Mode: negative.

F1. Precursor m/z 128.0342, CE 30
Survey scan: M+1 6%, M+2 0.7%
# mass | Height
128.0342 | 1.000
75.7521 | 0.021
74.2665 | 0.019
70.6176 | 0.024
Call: The ion is C5H6NO3-. A better scan would help confirm this. Retention 14.9 min.

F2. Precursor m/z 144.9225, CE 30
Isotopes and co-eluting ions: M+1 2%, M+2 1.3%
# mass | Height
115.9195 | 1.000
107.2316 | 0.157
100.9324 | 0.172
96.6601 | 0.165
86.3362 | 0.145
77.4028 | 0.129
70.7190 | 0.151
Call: Likely inorganic or metal-containing ion. Estimated probability 0.80. Retention 14.9 min.

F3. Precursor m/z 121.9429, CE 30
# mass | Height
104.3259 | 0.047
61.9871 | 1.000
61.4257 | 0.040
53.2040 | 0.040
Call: Likely inorganic or metal-containing ion. A better scan would help confirm this. Estimated probability 0.69. Retention 14.9 min.

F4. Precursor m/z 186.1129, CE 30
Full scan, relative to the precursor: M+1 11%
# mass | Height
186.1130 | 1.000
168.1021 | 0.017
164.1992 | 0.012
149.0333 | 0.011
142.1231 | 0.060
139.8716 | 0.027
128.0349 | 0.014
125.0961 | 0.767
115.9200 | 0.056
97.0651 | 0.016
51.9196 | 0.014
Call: [M-H]- of C9H17NO3; best candidate, uncertain: 9-amino-9-oxononanoic acid, NC(=O)CCCCCCCC(=O)O. Estimated probability 0.50. Retention 14.9 min.
Possible structures for C9H17NO3 [M-H]- (probability): 9-amino-9-oxononanoic acid, NC(=O)CCCCCCCC(=O)O 50% | 8-amino-2-methyl-8-oxooctanoic acid, CC(CCCCCC(N)=O)C(=O)O 4% | other 46%
Fragment ions: 186.1130: C9H16NO3- (precursor) | 142.1231: C8H16NO- loss of CO2 | 125.0961: C8H13O- loss of CH3NO2

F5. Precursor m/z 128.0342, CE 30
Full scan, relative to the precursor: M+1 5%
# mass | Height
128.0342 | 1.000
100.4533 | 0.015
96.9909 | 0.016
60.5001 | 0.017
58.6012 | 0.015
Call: The ion is C5H6NO3-. A better scan would help confirm this. Retention 14.9 min.

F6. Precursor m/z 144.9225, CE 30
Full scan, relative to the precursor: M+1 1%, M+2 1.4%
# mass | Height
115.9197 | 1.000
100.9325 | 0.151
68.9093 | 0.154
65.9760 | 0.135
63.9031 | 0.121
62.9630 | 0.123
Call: Likely inorganic or metal-containing ion. A better scan would help confirm this. Estimated probability 0.69. Retention 14.9 min.

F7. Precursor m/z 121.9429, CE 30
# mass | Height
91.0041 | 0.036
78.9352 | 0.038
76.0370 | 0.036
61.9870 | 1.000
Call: Likely inorganic or metal-containing ion. Estimated probability 0.65. Retention 15.0 min.

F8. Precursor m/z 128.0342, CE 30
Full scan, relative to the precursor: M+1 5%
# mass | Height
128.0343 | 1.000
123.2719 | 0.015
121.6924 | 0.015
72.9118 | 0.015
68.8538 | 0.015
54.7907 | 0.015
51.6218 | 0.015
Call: Ion formula probably C5H6NO3-. A better scan would help confirm this. Retention 15.0 min.

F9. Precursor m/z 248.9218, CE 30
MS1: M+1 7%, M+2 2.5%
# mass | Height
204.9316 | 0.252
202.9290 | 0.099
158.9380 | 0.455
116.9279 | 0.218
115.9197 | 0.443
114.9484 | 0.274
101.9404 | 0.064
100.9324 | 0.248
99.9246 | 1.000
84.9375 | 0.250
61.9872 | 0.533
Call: Likely inorganic or metal-containing ion. Estimated probability 0.80. Retention 15.0 min.

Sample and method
Organism or sample type: Arabidopsis thaliana
Mass spectrometer: Thermo Q Exactive HF hybrid Orbitrap
Method: HILIC amide, negative mode
Material: plant tissue
Data set: Arabidopsis Nit1 knockout metabolomics
